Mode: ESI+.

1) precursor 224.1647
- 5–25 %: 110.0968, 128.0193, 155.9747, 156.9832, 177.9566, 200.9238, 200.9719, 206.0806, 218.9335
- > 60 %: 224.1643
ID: Best ion formula, uncertain: C13H22NO2+. A better scan would help confirm this. It comes off at 70 s.

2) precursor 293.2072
- 5–25 %: 57.0706 [C4H9+], 170.0811, 188.0915, 223.1048, 247.1458, 264.8721, 275.1026, 275.1393, 282.8813
- > 60 %: 74.0971 [C4H12N+]
ID: Best ion formula, uncertain: C13H29N2O5+. This ion alone may not settle the call. It comes off at 70 s.

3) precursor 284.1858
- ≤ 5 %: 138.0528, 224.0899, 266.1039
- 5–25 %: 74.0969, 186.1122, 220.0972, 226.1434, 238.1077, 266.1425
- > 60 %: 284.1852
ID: Ion formula C15H26NO4+; adduct and structure open. It comes off at 71 s.

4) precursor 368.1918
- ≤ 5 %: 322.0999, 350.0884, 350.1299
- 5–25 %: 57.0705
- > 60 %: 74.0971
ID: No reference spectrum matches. Candidate ion formulas, none certain: C15H30NO9+ 0.66. Fragments with one fitting formula: 74.0971 C4H12N+, 57.0705 C4H9+. It comes off at 72 s.

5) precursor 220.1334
- ≤ 5 %: 84.0447 [C4H6NO+], 126.0551 [C6H8NO2+], 174.1273 [C12H16N+], 189.0652, 202.1216, 203.0813
- 5–25 %: 111.0443 [C6H7O2+], 128.0708 [C6H10NO2+], 170.0809
- > 60 %: 220.1328 [precursor]
ID: C13H18NO2+; most likely C13H17NO2 as [M+H]+. No structure assigned. It comes off at 72 s.

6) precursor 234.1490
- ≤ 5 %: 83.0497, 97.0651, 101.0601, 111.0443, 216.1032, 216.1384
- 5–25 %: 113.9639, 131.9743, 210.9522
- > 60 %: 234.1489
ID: Ion formula C14H20NO2+; adduct and structure open. A better scan would help confirm this. It comes off at 73 s.

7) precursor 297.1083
- 5–25 %: 74.0971 [C4H12N+], 162.0913 [C10H12NO+], 207.1131 [C11H15N2O2+], 233.0924 [C12H13N2O3+], 283.0309
- 25–60 %: 251.1024 [C12H15N2O4+], 261.0862, 279.1345
- > 60 %: 279.0977 [C13H15N2O5+], 297.1071 [precursor]
ID: C13H17N2O6+; most likely C13H16N2O6 as [M+H]+. No structure assigned. It comes off at 74 s.
Ranked candidates for C13H16N2O6 [M+H]+: O=C(O)CCCN=CC=C1C=C(C(=O)O)NC(C(=O)O)C1: 13%; O=C(O)CCC(N=CC=C1C=C(C(=O)O)NCC1)C(=O)O: 4%; Cc1ncc(CO)c(C=NC(CCC(=O)O)C(=O)O)c1O: 4%; not listed: 79%

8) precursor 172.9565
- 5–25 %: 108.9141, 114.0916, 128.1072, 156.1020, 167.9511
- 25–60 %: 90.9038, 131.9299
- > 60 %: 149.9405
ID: Reads as inorganic or metal-containing ion. It comes off at 74 s.

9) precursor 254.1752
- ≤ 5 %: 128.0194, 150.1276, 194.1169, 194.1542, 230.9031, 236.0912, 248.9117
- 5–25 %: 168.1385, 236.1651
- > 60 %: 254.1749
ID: Best ion formula, uncertain: C14H24NO3+. A better scan would help confirm this. It comes off at 74 s.

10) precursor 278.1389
- ≤ 5 %: 111.0444 [C6H7O2+], 128.0195, 218.1184 [C13H16NO2+], 232.1348 [C14H18NO2+], 250.1081 [C13H16NO4+], 260.1652, 261.1266
- 5–25 %: 163.0867, 260.1293 [C15H18NO3+]
- > 60 %: 278.1394 [precursor]
ID: C15H20NO4+; most likely C15H19NO4 as [M+H]+. No structure assigned. It comes off at 75 s.

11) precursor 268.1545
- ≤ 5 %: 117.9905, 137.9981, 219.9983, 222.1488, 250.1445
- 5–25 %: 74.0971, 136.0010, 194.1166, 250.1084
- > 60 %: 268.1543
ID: Best ion formula, uncertain: C14H22NO4+. It comes off at 75 s.

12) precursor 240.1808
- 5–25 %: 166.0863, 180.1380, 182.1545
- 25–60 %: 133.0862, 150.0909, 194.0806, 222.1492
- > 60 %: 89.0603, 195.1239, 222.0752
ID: Best ion formula, uncertain: C10H26NO5+. It comes off at 78 s.

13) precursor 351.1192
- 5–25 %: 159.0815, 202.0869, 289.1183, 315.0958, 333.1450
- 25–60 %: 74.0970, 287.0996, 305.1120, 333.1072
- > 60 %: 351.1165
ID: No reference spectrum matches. No formula scored well. Fragments with one fitting formula: 74.0970 C4H12N+. It comes off at 81 s.

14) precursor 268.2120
- 5–25 %: 57.0706 [C4H9+], 117.9909, 136.0016, 194.1179, 208.1338, 222.1490, 250.0712, 250.1098, 250.1445
- > 60 %: 74.0971
ID: Best ion formula, uncertain: C12H30NO5+. This spectrum alone may not be enough to confirm it. It comes off at 83 s.

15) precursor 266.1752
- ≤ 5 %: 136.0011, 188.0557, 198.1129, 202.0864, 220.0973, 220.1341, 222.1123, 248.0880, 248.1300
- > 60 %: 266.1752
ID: Best ion formula, uncertain: C15H24NO3+. It comes off at 84 s.

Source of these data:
Source given for the study: environmental samples
Acquired on: Q Exactive
Preparation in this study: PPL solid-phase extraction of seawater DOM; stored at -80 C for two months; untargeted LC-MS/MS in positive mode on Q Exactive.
Sample metadata: material: seawater dissolved organic matter (PPL extract); setting: shipboard incubation experiment; method: LC-MS/MS positive mode, Q Exactive
Project: LC-MS/MS based (pos mode) non-targeted Metabolomics from PPL solid-extracted DOM from EXPORTS ReRun
